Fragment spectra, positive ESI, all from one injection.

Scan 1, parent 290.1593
81.0698 13 C6H9+
83.0492 12 C5H7O+
97.0644 12 C6H9O+
115.0750 100 C6H11O2+
119.0855 11 C9H11+
132.0656 18 C5H10NO3+
135.0802 15 C9H11O+
136.0832 12
272.1659 18
272.2007 12
Assignment: Best ion formula, uncertain: C13H24NO6+. Estimated probability 0.80. Retention 3.5 min.

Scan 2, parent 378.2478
81.0699 16 C6H9+
83.0492 100 C5H7O+
85.0648 19 C5H9O+
93.0697 12 C7H9+
95.0490 13 C6H7O+
95.0855 20 C7H11+
97.0646 14 C6H9O+
99.0441 29 C5H7O2+
101.0595 77 C5H9O2+
105.0695 11 C8H9+
107.0851 33 C8H11+
109.0647 32 C7H9O+
109.1009 13 C8H13+
121.1007 12 C9H13+
123.0799 13 C8H11O+
125.0961 28 C8H13O+
149.0956 12 C10H13O+
343.2113 62 C18H31O6+ loss of H2O + NH3
Assignment: C18H36NO7+; most likely C18H32O7 as [M+NH4]+. No structure assigned. Estimated probability 0.79. Retention 3.6 min.

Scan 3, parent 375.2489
81.0700 16 C6H9+
88.0392 23 C3H6NO2+
95.0854 16 C7H11+
99.0438 12 C5H7O2+
106.0496 22 C3H8NO3+
107.0855 11 C8H11+
109.0645 10 C7H9O+
118.0497 75 C4H8NO3+
125.0959 11 C8H13O+
137.1323 60 C10H17+
149.0956 11 C10H13O+
177.0907 17 C11H13O2+
180.1379 73 C11H18NO+
197.1643 13 C11H21N2O+
242.1748 63 C13H24NO3+
259.2011 18 C13H27N2O3+
285.1803 100 C14H25N2O4+ loss of C4H10O2
286.2006 20 C15H28NO4+ loss of C3H7NO2
Assignment: C18H35N2O6+; most likely C18H34N2O6 as [M+H]+. No structure assigned. A better scan would help confirm this. Estimated probability 0.87. Retention 3.6 min.

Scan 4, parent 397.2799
81.0699 30 C6H9+
83.0855 10 C6H11+
85.0647 41 C5H9O+
87.0441 15 C4H7O2+
89.0596 42 C4H9O2+
97.0646 9 C6H9O+
99.0803 100 C6H11O+
101.0595 9 C5H9O2+
103.0752 15 C5H11O2+
107.0698 6 C4H11O3+
117.0910 10 C6H13O2+
127.1116 6 C8H15O+
143.1065 17 C8H15O2+
147.1013 8 C7H15O3+
155.1064 7 C9H15O2+
157.1219 19 C9H17O2+
209.1164 6 C12H17O3+
397.2766 15 C19H41O8+ (precursor)
Assignment: C19H41O8+; most likely C19H40O8 as [M+H]+. No structure assigned. A better scan would help confirm this. Estimated probability 0.79. Retention 3.6 min.
Ranked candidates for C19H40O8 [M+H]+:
CC(CO)OCC(C)OCC(C)OCC(C)OCC(C)OCCOCCO (in silico), p=0.05
COCC(O)COC(C)COC(C)COC(C)COC(C)COC(C)CO, p=0.05
other, p=0.90

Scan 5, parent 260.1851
81.0701 17 C6H9+
83.0852 13 C6H11+
86.0603 18 C4H8NO+
96.0891 12
97.1006 16 C7H13+
104.0702 18 C4H10NO2+
107.0850 14 C8H11+
109.1004 13 C8H13+
118.0498 100 C4H8NO3+
119.0531 49
131.0849 15 C10H11+
137.1324 18 C10H17+
138.1355 53
181.1410 38
196.1328 62 C11H18NO2+ loss of C2H8O2
214.1436 62 C11H20NO3+ loss of C2H6O
232.1903 28 C12H26NO3+ loss of CO
243.1786 33
Assignment: Best ion formula, uncertain: C13H26NO4+. Estimated probability 0.81. Retention 3.6 min.

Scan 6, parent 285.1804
81.0699 32 C6H9+
88.0392 24 C3H6NO2+
93.0697 4 C7H9+
95.0854 31 C7H11+
106.0496 14 C3H8NO3+
107.0853 5 C8H11+
109.1012 5 C8H13+
118.0496 67 C4H8NO3+
123.1166 17 C9H15+
135.1166 13 C10H15+
137.1322 62 C10H17+
147.1166 8 C11H15+
152.1431 6 C10H18N+
180.1379 100 C11H18NO+
242.1745 18 C13H24NO3+ loss of HNCO
253.0855 6
285.1800 15 C14H25N2O4+ (precursor)
Assignment: C14H25N2O4+; most likely C14H24N2O4 as [M+H]+. No structure assigned. Estimated probability 0.87. Retention 3.6 min.
Ranked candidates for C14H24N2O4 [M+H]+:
CC1(C)CC(N=C=O)CC(C)(CNC(=O)OCCO)C1, p=0.26
other, p=0.74

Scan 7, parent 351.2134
81.0699 5 C6H9+
93.0699 6 C7H9+
95.0854 5 C7H11+
97.0647 5 C6H9O+
99.0439 12 C5H7O2+
101.0595 5 C5H9O2+
107.0854 6 C8H11+
109.0647 6 C7H9O+
111.0802 7 C7H11O+
123.0803 6 C8H11O+
125.0958 7 C8H13O+
145.1006 5 C11H13+
147.1165 5 C11H15+
149.0958 7 C10H13O+
153.0909 6 C9H13O2+
167.1066 8 C10H15O2+
333.2049 9
351.2141 100 C18H32NaO5+ (precursor)
Assignment: C18H32NaO5+; most likely C18H32O5 as [M+Na]+. No structure assigned. A better scan would help confirm this. Estimated probability 0.88. Retention 3.6 min.
Ranked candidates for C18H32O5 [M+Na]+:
12-(5-ethyloxolan-2-yl)-7,12-dihydroxydodec-9-enoic acid, CCC1CCC(C(O)CC=CCC(O)CCCCCC(=O)O)O1, p=0.11
CCC(O)C1CC(O)C(CC=CCCCCCCCC(=O)O)O1, p=0.04
other, p=0.85

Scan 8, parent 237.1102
93.0697 4 C7H9+
95.0489 3 C6H7O+
95.0853 3 C7H11+
99.0439 3 C5H7O2+
99.0803 3 C6H11O+
107.0852 4 C8H11+
109.0646 6 C7H9O+
119.0853 3 C9H11+
121.1009 4 C9H13+
123.0803 5 C8H11O+
131.0853 3 C10H11+
133.1008 3 C10H13+
135.0802 3 C9H11O+
139.0750 12 C8H11O2+ loss of C3H7NaO2
149.0959 4 C10H13O+ loss of CH5NaO3
151.0751 8 C9H11O2+ loss of C2H7NaO2
219.1375 8
237.1094 100 C11H18NaO4+ (precursor)
Assignment: C11H18NaO4+; most likely C11H18O4 as [M+Na]+. No structure assigned. Another ion of the same compound would help confirm this. Estimated probability 0.81. Retention 3.5 min.

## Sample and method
Species named by the depositors: Homo sapiens
Instrument: Q Exactive
Study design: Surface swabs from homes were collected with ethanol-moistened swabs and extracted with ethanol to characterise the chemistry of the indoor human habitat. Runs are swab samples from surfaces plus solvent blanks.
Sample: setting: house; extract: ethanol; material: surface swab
Study: Homechem LCMS data
Tags: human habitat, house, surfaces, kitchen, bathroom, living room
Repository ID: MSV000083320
